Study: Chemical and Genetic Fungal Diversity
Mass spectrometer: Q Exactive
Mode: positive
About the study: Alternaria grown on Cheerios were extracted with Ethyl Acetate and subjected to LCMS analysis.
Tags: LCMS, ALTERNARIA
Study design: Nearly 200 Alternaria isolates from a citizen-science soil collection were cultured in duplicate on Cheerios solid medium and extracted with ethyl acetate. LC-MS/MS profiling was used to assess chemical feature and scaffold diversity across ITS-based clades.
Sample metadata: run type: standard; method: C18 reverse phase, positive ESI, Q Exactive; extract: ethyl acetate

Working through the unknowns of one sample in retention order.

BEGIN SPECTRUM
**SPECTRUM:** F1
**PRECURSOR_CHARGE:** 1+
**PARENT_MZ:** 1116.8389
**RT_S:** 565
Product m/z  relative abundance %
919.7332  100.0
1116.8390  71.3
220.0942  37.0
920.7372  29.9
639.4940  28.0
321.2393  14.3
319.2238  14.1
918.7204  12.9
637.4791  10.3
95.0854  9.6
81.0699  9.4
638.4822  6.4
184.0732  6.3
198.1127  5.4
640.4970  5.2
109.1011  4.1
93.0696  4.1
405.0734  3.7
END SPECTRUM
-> Fragments with one fitting formula: 95.0854 C7H11+, 81.0699 C6H9+.

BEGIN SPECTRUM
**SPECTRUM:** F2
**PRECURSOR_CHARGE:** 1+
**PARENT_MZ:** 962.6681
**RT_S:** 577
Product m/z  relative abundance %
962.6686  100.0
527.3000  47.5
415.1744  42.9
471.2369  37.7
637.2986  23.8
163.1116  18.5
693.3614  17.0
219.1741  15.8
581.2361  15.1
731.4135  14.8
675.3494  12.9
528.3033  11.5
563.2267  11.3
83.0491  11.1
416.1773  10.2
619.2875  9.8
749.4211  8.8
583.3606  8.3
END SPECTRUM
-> Fragments with one fitting formula: 163.1116 C11H15O+, 83.0491 C5H7O+.

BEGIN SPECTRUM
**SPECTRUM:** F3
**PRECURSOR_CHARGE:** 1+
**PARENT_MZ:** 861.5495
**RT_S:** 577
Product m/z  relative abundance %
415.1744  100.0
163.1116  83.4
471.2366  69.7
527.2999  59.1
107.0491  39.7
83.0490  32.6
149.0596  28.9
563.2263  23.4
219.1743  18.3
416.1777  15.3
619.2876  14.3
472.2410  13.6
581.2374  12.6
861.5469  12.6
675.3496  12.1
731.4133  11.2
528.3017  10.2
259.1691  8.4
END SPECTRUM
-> Fragments with one fitting formula: 163.1116 C11H15O+, 107.0491 C7H7O+, 83.0490 C5H7O+.

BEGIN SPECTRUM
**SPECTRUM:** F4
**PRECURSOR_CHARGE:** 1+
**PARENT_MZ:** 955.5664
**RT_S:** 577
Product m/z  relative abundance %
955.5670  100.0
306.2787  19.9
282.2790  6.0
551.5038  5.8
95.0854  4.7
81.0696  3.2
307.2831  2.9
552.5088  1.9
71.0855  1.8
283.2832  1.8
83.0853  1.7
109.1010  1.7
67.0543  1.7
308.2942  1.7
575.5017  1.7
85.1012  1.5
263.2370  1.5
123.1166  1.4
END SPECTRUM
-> Tentative composition C56H84KO10+. Another ion of the same compound would help confirm this.

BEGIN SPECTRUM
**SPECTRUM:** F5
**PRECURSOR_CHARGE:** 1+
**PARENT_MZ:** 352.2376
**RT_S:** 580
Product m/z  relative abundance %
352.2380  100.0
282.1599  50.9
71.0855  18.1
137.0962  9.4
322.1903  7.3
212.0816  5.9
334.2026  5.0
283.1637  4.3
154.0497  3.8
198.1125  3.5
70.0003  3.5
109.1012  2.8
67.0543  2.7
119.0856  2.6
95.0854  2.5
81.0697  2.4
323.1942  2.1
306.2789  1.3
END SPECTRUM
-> [M+H]+ of C22H29N3O; best candidate, uncertain: CCC(C)(C)c1cc(-n2nc3ccccc3n2)c(O)c(C(C)(C)CC)c1. Class: Azoles. (p = 0.56).
Possible structures for C22H29N3O [M+H]+ (probability): CCC(C)(C)c1cc(-n2nc3ccccc3n2)c(O)c(C(C)(C)CC)c1 0.56; 2-(benzotriazol-2-yl)-4,6-di(pentan-3-yl)phenol, CCC(CC)c1cc(C(CC)CC)c(O)c(-n2nc3ccccc3n2)c1 0.10; 4-(benzotriazol-2-yl)-2,6-bis(2-methylbutan-2-yl)phenol, CCC(C)(C)c1cc(-n2nc3ccccc3n2)cc(C(C)(C)CC)c1O 0.03; other 0.31
Peaks: 67.0543 C5H7+; 71.0855 C5H11+; 81.0697 C6H9+; 95.0854 C7H11+; 109.1012 C8H13+; 119.0856 C9H11+; 137.0962 C9H13O+; 212.0816 C12H10N3O+; 282.1599 C17H20N3O+ (C5H10 lost); 322.1903 C20H24N3O+ (C2H6 lost); 352.2380 precursor

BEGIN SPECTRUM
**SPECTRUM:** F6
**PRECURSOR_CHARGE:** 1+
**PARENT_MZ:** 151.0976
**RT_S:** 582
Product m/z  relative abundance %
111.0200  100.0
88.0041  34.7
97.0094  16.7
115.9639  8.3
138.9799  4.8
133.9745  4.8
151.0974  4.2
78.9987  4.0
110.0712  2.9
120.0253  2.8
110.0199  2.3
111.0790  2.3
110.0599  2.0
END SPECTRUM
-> Tentative composition C7H11N4+. Another ion of the same compound would help confirm this. Much of the strong signal is not assigned to this ion.

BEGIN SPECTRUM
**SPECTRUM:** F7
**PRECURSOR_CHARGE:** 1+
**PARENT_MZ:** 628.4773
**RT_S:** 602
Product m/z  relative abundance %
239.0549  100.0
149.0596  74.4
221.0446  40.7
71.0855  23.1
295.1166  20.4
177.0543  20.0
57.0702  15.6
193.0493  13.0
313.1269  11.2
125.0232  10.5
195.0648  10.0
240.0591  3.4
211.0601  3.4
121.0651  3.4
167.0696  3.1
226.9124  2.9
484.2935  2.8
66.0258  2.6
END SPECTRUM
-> Tentative composition C35H66NO8+. (p = 0.64).
Peaks: 57.0702 C4H9+; 71.0855 C5H11+; 125.0232 C6H5O3+; 149.0596 C9H9O2+; 177.0543 C10H9O3+; 193.0493 C10H9O4+; 195.0648 C10H11O4+; 221.0446 C11H9O5+; 239.0549 C11H11O6+; 295.1166 C15H19O6+; 313.1269 C15H21O7+

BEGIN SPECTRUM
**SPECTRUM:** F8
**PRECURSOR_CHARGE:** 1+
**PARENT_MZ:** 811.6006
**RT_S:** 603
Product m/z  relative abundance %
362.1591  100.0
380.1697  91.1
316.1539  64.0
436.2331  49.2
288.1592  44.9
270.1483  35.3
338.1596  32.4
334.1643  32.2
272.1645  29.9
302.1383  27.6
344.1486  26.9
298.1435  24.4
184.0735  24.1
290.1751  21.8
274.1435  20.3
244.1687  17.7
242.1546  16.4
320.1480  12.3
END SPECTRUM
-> No confident match or formula.

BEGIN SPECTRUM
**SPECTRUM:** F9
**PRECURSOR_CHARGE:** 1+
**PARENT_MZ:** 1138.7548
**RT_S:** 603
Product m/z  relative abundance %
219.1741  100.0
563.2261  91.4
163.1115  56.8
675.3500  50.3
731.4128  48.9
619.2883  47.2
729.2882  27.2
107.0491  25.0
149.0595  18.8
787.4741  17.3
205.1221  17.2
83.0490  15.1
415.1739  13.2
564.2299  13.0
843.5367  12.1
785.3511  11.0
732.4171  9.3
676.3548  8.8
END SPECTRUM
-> Tentative composition C69H104NO12+. (p = 0.55).
Possible structures for C69H100O12 [M+NH4]+ (probability): CC(C)(C)c1cc(CCC(=O)OC(OC(=O)CCc2cc(C(C)(C)C)c(O)c(C(C)(C)C)c2)(OC(=O)CCc2cc(C(C)(C)C)c(O)c(C(C)(C)C)c2)OC(=O)CCc2cc(C(C)(C)C)c(O)c(C(C)(C)C)c2)cc(C(C)(C)C)c1O 0.11; CC(C)(C)c1cc(CCC(=O)OCC(COC(=O)CCc2cc(C(C)(C)C)c(O)c(C(C)(C)C)c2)(COC(=O)CCc2cc(C(C)(C)C)c(O)c(C(C)(C)C)c2)COC(=O)CCc2cc(C(C)(C)C)c(O)c(C(C)(C)C)c2)ccc1O 0.09; other 0.80
Peaks: 83.0490 C5H7O+; 107.0491 C7H7O+; 149.0595 C9H9O2+; 163.1115 C11H15O+; 205.1221 C13H17O2+; 219.1741 C15H23O+; 415.1739 C23H27O7+; 675.3500 C40H51O9+; 729.2882 C41H45O12+; 731.4128 C44H59O9+; 785.3511 C45H53O12+; 843.5367 C52H75O9+

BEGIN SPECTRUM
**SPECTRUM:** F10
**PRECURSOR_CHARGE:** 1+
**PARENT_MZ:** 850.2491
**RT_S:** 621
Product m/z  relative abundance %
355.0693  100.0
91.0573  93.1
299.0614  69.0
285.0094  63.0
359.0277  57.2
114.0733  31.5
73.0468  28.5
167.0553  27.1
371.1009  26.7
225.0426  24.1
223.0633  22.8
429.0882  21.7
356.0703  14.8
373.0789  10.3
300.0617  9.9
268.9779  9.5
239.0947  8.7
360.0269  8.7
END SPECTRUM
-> Likely siloxane background ion. (p = 0.95)

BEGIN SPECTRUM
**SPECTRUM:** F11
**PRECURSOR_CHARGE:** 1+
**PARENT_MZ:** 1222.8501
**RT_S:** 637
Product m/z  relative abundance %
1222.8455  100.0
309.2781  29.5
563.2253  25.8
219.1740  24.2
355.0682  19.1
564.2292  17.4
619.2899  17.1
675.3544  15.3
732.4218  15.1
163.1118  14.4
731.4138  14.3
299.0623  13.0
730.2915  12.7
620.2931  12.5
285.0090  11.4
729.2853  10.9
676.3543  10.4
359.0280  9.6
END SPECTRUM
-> Fragments with one fitting formula: 163.1118 C11H15O+.

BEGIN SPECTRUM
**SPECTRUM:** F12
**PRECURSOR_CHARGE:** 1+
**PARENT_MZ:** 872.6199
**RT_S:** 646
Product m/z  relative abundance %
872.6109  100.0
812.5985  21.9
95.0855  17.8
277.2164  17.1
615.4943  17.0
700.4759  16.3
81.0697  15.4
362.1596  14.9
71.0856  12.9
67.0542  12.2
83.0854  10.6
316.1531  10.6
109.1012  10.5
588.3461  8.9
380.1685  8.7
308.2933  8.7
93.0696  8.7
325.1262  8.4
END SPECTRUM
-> Mass differences fit C2H4O2 to 812.5985. Fragments with one fitting formula: 109.1012 C8H13+, 95.0855 C7H11+, 93.0696 C7H9+, 83.0854 C6H11+, 81.0697 C6H9+, 71.0856 C5H11+, 67.0542 C5H7+.

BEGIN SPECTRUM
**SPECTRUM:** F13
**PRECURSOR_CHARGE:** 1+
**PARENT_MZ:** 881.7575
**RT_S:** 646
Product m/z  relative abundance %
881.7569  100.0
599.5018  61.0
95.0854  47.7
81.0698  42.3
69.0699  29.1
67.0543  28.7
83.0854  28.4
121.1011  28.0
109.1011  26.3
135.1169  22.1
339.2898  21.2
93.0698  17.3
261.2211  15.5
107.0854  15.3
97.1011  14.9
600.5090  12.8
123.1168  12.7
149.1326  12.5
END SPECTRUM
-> Ion C55H102NaO6+, likely [M+Na]+ of C55H102O6; structure open. Class: Glycerolipids. (p = 0.86).
Peaks: 67.0543 C5H7+; 69.0699 C5H9+; 81.0698 C6H9+; 83.0854 C6H11+; 93.0698 C7H9+; 95.0854 C7H11+; 97.1011 C7H13+; 107.0854 C8H11+; 109.1011 C8H13+; 121.1011 C9H13+; 123.1168 C9H15+; 135.1169 C10H15+; 149.1326 C11H17+; 261.2211 C18H29O+; 339.2898 C21H39O3+; 881.7569 precursor

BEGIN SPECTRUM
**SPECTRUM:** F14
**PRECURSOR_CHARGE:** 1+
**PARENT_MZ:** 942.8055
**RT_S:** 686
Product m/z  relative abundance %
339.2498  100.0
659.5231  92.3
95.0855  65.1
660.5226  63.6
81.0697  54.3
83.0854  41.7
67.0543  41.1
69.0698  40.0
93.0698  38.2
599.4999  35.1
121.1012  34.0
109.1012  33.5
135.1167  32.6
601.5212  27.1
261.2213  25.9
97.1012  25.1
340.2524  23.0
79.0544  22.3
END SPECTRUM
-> Fragments with one fitting formula: 135.1167 C10H15+, 121.1012 C9H13+, 109.1012 C8H13+, 97.1012 C7H13+, 95.0855 C7H11+, 93.0698 C7H9+, 83.0854 C6H11+, 81.0697 C6H9+, 79.0544 C6H7+, 69.0698 C5H9+, 67.0543 C5H7+.

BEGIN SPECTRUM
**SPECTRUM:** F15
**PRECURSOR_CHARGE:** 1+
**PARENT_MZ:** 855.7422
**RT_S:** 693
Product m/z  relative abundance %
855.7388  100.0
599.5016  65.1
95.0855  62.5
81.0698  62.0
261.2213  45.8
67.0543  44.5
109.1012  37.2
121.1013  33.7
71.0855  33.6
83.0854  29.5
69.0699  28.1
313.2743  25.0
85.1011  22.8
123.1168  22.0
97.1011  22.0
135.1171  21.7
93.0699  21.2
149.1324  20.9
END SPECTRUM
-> Fragments with one fitting formula: 149.1324 C11H17+, 135.1171 C10H15+, 123.1168 C9H15+, 121.1013 C9H13+, 109.1012 C8H13+, 97.1011 C7H13+, 95.0855 C7H11+, 93.0699 C7H9+, 85.1011 C6H13+, 83.0854 C6H11+, 81.0698 C6H9+, 71.0855 C5H11+, 69.0699 C5H9+, 67.0543 C5H7+.

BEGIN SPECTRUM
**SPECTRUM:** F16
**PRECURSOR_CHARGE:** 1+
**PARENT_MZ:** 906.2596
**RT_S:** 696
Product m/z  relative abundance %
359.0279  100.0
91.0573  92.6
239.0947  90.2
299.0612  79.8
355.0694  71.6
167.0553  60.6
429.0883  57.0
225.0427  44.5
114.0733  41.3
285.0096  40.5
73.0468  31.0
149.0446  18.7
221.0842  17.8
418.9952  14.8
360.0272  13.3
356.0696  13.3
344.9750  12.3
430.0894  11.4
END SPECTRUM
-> Likely siloxane background ion. (p = 0.95)

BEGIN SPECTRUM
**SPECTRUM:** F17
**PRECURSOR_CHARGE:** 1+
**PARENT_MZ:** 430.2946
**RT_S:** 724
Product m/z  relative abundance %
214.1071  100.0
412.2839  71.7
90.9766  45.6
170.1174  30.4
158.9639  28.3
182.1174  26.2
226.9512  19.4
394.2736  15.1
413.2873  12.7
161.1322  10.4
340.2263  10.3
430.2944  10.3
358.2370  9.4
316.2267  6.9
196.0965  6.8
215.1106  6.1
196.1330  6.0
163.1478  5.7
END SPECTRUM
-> Likely CCC(C)c1c(O)c(C(=O)C2C3C(C)CC(C)CC3C=CC2C2(C)OC2C)c(O)n1C (C26H39NO4, [M+H]+). (p = 0.73).
Possible structures for C26H39NO4 [M+H]+ (probability): CCC(C)c1c(O)c(C(=O)C2C3C(C)CC(C)CC3C=CC2C2(C)OC2C)c(O)n1C 0.73; C=C(C(C)O)C1C=CC2CC(C)CC(C)C2C1C(O)=C1C(=O)C(C(C)CC)N(C)C1=O 0.08; CC1=CC2CC(C)CC(C)C2C(C(=O)C2=C(O)C(C(C)C)N(C)C2=O)C1C1(C)OC1C 0.03; other 0.16
Peaks: 161.1322 C12H17+; 163.1478 C12H19+; 170.1174 C9H16NO2+ (*c1c(O)c(C(C)CC)n(C)c1O); 182.1174 C10H16NO2+; 196.0965 C10H14NO3+ (*C(=O)c1c(O)c(C(C)CC)n(C)c1O); 196.1330 C11H18NO2+; 214.1071 C10H16NO4+; 316.2267 C20H30NO2+; 340.2263 C22H30NO2+ (C4H10O2 lost); 358.2370 C22H32NO3+ (*C1C=CC2CC(C)CC(C)C2C1C(=O)c1c(O)c(C(C)CC)n(C)c1O); 394.2736 C26H36NO2+ (2 H2O lost); 412.2839 C26H38NO3+ (H2O lost); 430.2944 precursor

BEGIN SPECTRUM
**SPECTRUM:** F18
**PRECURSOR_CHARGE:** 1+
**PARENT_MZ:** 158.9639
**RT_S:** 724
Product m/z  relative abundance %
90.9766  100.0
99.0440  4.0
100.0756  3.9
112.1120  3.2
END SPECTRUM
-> Likely inorganic or metal-containing ion. (p = 0.80)
